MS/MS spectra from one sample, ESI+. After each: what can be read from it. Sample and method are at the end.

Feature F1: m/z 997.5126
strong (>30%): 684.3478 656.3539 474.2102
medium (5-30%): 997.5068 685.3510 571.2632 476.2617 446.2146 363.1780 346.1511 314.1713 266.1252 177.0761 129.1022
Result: Tentative composition C46H69N12O13+. Retention time: 166 s.
Candidates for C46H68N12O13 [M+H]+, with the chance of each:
  CC(C)CC(NC(=O)C1CCCN1C(=O)C(CCC(N)=O)NC(=O)C(Cc1cnc[nH]1)NC(=O)C1CCCN1C(=O)C1CCC(=O)N1)C(=O)N1CCCC1C(=O)N1CCCC1C(=O)NC(C(=O)O)C(C)O (in silico) (8%)
  CCC(C)C(NC(=O)C1CCCN1C(=O)C(CCC(N)=O)NC(=O)C(Cc1cnc[nH]1)NC(=O)C1CCCN1C(=O)C1CCC(=O)N1)C(=O)N1CCCC1C(=O)N1CCCC1C(=O)NC(C(=O)O)C(C)O (in silico) (3%)
  not listed (89%)
Peak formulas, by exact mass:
  997.5068: C46H69N12O13+ (precursor)
  266.1252: C11H16N5O3+
  129.1022: C6H13N2O+

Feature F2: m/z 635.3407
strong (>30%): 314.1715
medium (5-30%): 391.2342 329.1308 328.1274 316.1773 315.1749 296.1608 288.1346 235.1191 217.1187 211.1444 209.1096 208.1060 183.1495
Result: Ion C30H47N6O9+, likely [M+H]+ of C30H46N6O9; structure open. A better scan would help confirm this. Retention time: 159 s.
Peak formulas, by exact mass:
  314.1715: C14H24N3O5+
  296.1608: C14H22N3O4+
  288.1346: C15H18N3O3+
  235.1191: C11H15N4O2+
  211.1444: C11H19N2O2+
  183.1495: C10H19N2O+

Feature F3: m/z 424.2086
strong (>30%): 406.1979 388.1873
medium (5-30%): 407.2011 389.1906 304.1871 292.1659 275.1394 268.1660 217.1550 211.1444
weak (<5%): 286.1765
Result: Tentative composition C20H30N3O7+. Retention time: 162 s.
Peak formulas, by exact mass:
  406.1979: C20H28N3O6+ (loss of H2O)
  388.1873: C20H26N3O5+ (loss of 2 H2O)
  304.1871: C13H26N3O5+ (loss of C7H4O2)
  292.1659: C15H22N3O3+ (loss of C5H8O4)
  286.1765: C13H24N3O4+ (loss of C7H6O3)
  275.1394: C15H19N2O3+ (loss of C5H11NO4)
  268.1660: C13H22N3O3+ (loss of C7H8O4)
  217.1550: C10H21N2O3+
  211.1444: C11H19N2O2+

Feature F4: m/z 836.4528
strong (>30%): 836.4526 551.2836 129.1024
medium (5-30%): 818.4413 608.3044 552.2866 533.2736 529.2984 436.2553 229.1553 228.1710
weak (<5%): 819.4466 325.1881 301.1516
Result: Precursor loses H2O to 818.4413. Low-mass fragments fit 129.1024 C6H13N2O+. Retention time: 164 s.

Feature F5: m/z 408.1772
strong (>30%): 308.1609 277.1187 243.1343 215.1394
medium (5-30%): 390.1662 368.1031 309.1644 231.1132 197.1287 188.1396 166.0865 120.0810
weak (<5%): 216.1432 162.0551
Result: Tentative composition C19H26N3O7+. Retention time: 168 s.
Peak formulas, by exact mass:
  390.1662: C19H24N3O6+ (loss of H2O)
  308.1609: C15H22N3O4+ (loss of C4H4O3)
  277.1187: C14H17N2O4+ (loss of C5H9NO3)
  243.1343: C11H19N2O4+ (loss of C8H7NO3)
  231.1132: C13H15N2O2+ (loss of C6H11NO5)
  215.1394: C10H19N2O3+ (loss of C9H7NO4)
  197.1287: C10H17N2O2+
  188.1396: C8H18N3O2+
  166.0865: C9H12NO2+
  162.0551: C9H8NO2+
  120.0810: C8H10N+

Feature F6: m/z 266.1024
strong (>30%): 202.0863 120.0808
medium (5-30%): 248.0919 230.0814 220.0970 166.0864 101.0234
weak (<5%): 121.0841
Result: [M+H]+ of C13H15NO5, probably N-succinyl-phenylalanine, O=C(O)CCC(=O)NC(Cc1ccccc1)C(=O)O. Retention time: 161 s.
Candidates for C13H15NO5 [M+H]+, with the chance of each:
  N-succinyl-phenylalanine, O=C(O)CCC(=O)NC(Cc1ccccc1)C(=O)O (74%)
  not listed (26%)
Peak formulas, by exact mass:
  248.0919: C13H14NO4+ (loss of H2O)
  230.0814: C13H12NO3+ (loss of 2 H2O)
  220.0970: C12H14NO3+ (loss of CH2O2)
  202.0863: C12H12NO2+ (loss of CH2O2 + H2O)
  166.0864: C9H12NO2+ (*NC(Cc1ccccc1)C(=O)O)
  120.0808: C8H10N+ phenylalanine immonium
  101.0234: C4H5O3+ (*C(=O)CCC(=O)O)

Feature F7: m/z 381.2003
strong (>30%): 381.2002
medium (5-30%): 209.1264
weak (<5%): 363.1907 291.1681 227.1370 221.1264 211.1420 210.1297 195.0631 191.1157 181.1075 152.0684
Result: Ranked ion formulas (unconfirmed): C17H30N2NaO6+ 0.11. Precursor loses H2O to 363.1907. Retention time: 167 s.

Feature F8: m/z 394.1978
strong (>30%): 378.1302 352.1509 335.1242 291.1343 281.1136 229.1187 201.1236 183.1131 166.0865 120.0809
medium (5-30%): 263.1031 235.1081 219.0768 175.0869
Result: Ion C19H28N3O6+, likely [M+H]+ of C19H27N3O6; structure open. Retention time: 164 s.
Peak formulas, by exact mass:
  352.1509: C16H22N3O6+ (loss of C3H6)
  335.1242: C16H19N2O6+ (loss of C3H9N)
  291.1343: C15H19N2O4+ (loss of C4H9NO2)
  281.1136: C13H17N2O5+ (loss of C6H11NO)
  263.1031: C13H15N2O4+ (loss of C6H13NO2)
  235.1081: C12H15N2O3+ (loss of C7H13NO3)
  229.1187: C10H17N2O4+ (loss of C9H11NO2)
  219.0768: C11H11N2O3+ (loss of C8H17NO3)
  201.1236: C9H17N2O3+ (loss of C10H11NO3)
  183.1131: C9H15N2O2+
  175.0869: C10H11N2O+
  166.0865: C9H12NO2+
  120.0809: C8H10N+

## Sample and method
Organism: Streptomyces sp.
MS platform: Q Exactive
Medium: ISP-2 agar
Extract: methanol
Material: culture extract
Time: 14 days
Method: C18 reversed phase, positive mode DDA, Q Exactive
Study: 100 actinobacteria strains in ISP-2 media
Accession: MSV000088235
